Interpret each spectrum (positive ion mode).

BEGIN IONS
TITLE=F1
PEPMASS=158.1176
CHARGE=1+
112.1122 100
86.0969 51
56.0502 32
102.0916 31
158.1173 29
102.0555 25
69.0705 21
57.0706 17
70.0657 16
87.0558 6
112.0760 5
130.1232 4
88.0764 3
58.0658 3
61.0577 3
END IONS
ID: C8H16NO2+; most likely C8H15NO2 as [M+H]+. No structure assigned. Retention time: 545 s.
Peak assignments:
158.1173: C8H16NO2+ (precursor)
112.1122: C7H14N+ (loss of CH2O2)
112.0760: C6H10NO+ (loss of C2H6O)
102.0916: C5H12NO+ (loss of C3H4O)
102.0555: C4H8NO2+ (loss of C4H8)
86.0969: C5H12N+ (loss of C3H4O2)
70.0657: C4H8N+ (loss of C4H8O2)
69.0705: C5H9+ (loss of C3H7NO2)
57.0706: C4H9+
56.0502: C3H6N+
Structure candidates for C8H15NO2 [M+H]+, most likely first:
2-(ethenylamino)-4-methylpentanoic acid, C=CNC(CC(C)C)C(=O)O, p=0.13
2-methyl-4-(2-methylpropyl)-1,3-oxazolidin-5-one, CC(C)CC1NC(C)OC1=O, p=0.04
not listed, p=0.83

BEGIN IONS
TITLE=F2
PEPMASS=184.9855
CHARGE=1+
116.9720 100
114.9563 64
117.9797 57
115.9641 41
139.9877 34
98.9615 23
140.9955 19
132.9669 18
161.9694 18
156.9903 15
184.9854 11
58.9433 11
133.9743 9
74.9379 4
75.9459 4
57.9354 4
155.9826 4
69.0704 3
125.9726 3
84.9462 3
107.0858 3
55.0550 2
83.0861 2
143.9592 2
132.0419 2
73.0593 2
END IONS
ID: Reads as inorganic or metal-containing ion. Retention time: 546 s.

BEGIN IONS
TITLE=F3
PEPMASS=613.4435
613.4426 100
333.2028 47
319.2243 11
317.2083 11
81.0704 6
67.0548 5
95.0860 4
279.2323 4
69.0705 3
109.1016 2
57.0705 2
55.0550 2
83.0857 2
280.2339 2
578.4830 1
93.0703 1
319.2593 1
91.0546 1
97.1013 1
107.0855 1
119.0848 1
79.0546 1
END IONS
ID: Tentative composition C36H62NaO6+. Another ion of the same compound would help confirm this. Retention time: 547 s.

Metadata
MS platform: Q Exactive Plus
Preparation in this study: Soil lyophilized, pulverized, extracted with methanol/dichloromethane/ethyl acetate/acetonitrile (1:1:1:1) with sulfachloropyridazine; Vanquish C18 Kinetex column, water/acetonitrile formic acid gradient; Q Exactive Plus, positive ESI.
Run details: state: CA; setting: city: Ladera Ranch; method: C18 reverse phase, positive mode, Q Exactive Plus; extract: methanol/dichloromethane/ethyl acetate/acetonitrile 1:1:1:1; material: backyard soil
Dataset: Universtiy of Oklahoma USA soils 2019
